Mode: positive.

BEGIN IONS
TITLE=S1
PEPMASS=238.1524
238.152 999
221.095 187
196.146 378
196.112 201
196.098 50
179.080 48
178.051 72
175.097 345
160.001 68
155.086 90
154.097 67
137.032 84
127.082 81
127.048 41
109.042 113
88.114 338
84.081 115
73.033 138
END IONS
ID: Neutral losses: C3H9N to 179.080. By mass alone: 84.081 C5H10N+. Elutes at 8.3 min.

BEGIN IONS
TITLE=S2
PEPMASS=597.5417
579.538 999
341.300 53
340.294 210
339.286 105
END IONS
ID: Best ion formula, uncertain: C37H73O5+. Elutes at 8.4 min.
Assigned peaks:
- 579.538: C37H71O4+ (loss of H2O)

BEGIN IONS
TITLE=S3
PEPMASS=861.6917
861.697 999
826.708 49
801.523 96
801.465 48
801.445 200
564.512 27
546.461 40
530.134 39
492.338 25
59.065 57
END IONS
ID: Best ion formula, uncertain: C51H93N2O8+. This ion alone may not settle the call. Elutes at 8.4 min.

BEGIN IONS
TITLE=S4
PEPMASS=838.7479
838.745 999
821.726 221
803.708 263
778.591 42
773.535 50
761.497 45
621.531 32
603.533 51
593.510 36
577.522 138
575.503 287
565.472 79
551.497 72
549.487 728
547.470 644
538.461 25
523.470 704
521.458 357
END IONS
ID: Ion C51H100NO7+, likely [M+NH4]+ of C51H96O7; structure open. Likely class: Glycerolipids. Estimated probability 0.92. Elutes at 9.1 min.
Assigned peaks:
- 521.458: C33H61O4+
- 523.470: C33H63O4+
- 549.487: C35H65O4+
- 565.472: C34H63NO5+•
- 577.522: C37H69O4+
- 803.708: C51H95O6+ (loss of H2O + NH3)
- 821.726: C51H97O7+ (loss of NH3)
- 838.745: precursor

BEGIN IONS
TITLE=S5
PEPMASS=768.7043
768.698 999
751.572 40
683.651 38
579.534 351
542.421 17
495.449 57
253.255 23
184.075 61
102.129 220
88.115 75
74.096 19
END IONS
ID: Best ion formula, uncertain: C47H94NO6+. Likely class: Glycerolipids. Estimated probability 0.82. Elutes at 9.1 min.
Assigned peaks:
- 579.534: C37H71O4+
- 683.651: C43H87O5+ (loss of C4H7NO)

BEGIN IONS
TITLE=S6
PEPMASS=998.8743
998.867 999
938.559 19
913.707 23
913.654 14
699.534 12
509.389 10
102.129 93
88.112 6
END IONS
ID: By mass alone: 102.129 C6H16N+, 88.112 C5H14N+. Elutes at 9.4 min.

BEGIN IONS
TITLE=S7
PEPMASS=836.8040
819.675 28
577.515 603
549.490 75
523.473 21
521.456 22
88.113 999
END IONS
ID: Best ion formula, uncertain: C53H106NO5+. Estimated probability 0.87. Elutes at 9.7 min.

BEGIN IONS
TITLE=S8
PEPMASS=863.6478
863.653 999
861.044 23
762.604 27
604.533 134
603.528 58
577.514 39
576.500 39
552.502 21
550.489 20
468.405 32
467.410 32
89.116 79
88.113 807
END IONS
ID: Best ion formula, uncertain: C53H92KO6+. This ion alone may not settle the call. Elutes at 9.8 min.

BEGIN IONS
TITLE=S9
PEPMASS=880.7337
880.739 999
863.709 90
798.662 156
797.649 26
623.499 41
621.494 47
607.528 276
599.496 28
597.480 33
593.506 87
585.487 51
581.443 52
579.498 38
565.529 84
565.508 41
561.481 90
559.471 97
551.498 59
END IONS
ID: Best ion formula, uncertain: C56H98NO6+. Likely class: Glycerolipids. Estimated probability 0.80. Elutes at 9.8 min.
Assigned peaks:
- 559.471: C36H63O4+
- 579.498: C36H67O5+
- 581.443: C37H59NO4+•
- 585.487: C38H65O4+
- 597.480: C38H63NO4+•
- 607.528: C38H71O5+
- 621.494: C37H67NO6+•
- 798.662: C50H88NO6+ (loss of C6H10)
- 863.709: C56H95O6+ (loss of NH3)
- 880.739: precursor

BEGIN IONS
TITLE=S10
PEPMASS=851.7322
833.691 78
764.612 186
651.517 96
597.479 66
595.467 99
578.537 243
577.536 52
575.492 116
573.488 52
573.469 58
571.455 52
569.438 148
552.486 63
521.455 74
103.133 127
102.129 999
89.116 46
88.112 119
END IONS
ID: By mass alone: 102.129 C6H16N+, 88.112 C5H14N+. Elutes at 9.8 min.

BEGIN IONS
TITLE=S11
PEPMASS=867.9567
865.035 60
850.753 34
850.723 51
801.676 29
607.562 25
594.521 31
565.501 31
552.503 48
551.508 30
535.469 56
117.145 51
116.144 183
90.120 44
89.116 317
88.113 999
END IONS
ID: By mass alone: 116.144 C7H18N+, 88.113 C5H14N+. Elutes at 10.0 min.

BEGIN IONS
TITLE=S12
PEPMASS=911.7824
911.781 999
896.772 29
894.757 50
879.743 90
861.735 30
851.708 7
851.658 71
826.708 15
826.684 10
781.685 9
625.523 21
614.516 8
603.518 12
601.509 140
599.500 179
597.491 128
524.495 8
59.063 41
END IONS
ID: Best ion formula, uncertain: C57H103N2O6+. This ion alone may not settle the call. Estimated probability 0.74. Elutes at 10.0 min.
Assigned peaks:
- 597.491: C39H65O4+
- 599.500: C34H67N2O6+
- 601.509: C38H67NO4+•
- 614.516: C39H68NO4+
- 625.523: C41H69O4+
- 826.708: C56H92NO3+ (loss of CH11NO3)
- 851.708: C55H95O6+ (loss of C2H8N2)
- 894.757: C57H100NO6+ (loss of NH3)
- 911.781: precursor

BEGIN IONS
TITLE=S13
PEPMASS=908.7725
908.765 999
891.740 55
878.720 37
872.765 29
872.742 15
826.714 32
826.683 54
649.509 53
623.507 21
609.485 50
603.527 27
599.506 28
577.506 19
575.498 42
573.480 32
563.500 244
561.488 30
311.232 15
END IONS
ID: Best ion formula, uncertain: C58H102NO6+. Elutes at 10.1 min.

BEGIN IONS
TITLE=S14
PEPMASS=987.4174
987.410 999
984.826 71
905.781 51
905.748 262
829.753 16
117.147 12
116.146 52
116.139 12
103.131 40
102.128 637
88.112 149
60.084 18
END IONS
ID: By mass alone: 102.128 C6H16N+, 88.112 C5H14N+. Elutes at 10.5 min.

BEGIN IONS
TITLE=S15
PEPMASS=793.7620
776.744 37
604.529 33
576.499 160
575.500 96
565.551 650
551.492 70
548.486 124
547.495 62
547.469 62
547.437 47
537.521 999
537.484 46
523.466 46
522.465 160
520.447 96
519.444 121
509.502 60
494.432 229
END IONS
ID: Ion formula C51H101O5+; adduct and structure open. This ion alone may not settle the call. Elutes at 10.9 min.

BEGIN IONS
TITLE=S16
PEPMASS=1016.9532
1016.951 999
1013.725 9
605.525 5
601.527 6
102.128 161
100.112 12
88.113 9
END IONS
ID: By mass alone: 102.128 C6H16N+, 100.112 C6H14N+, 88.113 C5H14N+. Elutes at 11.1 min.

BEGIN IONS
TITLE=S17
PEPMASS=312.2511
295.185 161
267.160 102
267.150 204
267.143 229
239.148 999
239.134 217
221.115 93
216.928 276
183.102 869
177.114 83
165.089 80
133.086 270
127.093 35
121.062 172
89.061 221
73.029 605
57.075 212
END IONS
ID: Ion formula C18H34NO3+; adduct and structure open. Elutes at 11.2 min.

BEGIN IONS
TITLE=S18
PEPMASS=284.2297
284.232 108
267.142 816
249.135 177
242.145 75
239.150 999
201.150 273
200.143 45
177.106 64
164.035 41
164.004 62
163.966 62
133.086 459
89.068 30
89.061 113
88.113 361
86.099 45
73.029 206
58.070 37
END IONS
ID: By mass alone: 73.029 C3H5O2+. Elutes at 11.3 min.

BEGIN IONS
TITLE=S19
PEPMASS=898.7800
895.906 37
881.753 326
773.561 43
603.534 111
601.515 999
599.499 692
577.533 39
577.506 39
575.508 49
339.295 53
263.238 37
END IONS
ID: Best ion formula, uncertain: C57H102NO6+. The selected precursor is its M+2 isotope peak. Elutes at 11.4 min.

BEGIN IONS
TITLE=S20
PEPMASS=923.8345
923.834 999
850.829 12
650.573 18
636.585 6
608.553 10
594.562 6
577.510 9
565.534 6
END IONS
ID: Ion formula C59H112NaO5+; adduct and structure open. This ion alone may not settle the call. Elutes at 11.5 min.

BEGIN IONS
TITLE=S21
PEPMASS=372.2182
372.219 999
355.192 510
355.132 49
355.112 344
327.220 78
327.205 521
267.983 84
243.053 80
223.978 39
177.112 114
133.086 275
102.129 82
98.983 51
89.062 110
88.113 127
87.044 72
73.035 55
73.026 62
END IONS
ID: Neutral losses: NH3 to 355.192. By mass alone: 102.129 C6H16N+, 87.044 C4H7O2+. Elutes at 11.7 min.

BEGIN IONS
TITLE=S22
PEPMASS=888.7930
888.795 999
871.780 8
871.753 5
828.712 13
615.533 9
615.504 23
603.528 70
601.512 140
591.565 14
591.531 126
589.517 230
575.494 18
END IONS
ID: Best ion formula, uncertain: C56H104NO6+. The selected precursor is its M+2 isotope peak. Elutes at 12.4 min.

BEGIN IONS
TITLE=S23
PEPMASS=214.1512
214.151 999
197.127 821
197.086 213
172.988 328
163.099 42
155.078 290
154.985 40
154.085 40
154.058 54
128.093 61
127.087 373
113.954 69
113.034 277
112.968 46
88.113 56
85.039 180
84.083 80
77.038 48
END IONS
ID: Neutral losses: C3H9N to 155.078. Elutes at 12.8 min.

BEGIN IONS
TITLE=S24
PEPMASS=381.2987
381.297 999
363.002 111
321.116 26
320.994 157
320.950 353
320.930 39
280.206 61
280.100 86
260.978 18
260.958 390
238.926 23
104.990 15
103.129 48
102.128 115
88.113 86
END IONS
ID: By mass alone: 102.128 C6H16N+, 88.113 C5H14N+. Elutes at 13.0 min.

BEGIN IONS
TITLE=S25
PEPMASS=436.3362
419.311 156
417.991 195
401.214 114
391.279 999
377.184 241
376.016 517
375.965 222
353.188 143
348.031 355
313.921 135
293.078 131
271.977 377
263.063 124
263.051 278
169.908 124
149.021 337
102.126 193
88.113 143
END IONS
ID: Neutral losses: NH3 to 419.311, C2H7N to 391.279. Elutes at 13.4 min.

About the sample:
Source: Homo sapiens
Treatment: one hour after acute exercise
Method: QTOF positive mode
Material: subcutaneous adipose tissue
Title: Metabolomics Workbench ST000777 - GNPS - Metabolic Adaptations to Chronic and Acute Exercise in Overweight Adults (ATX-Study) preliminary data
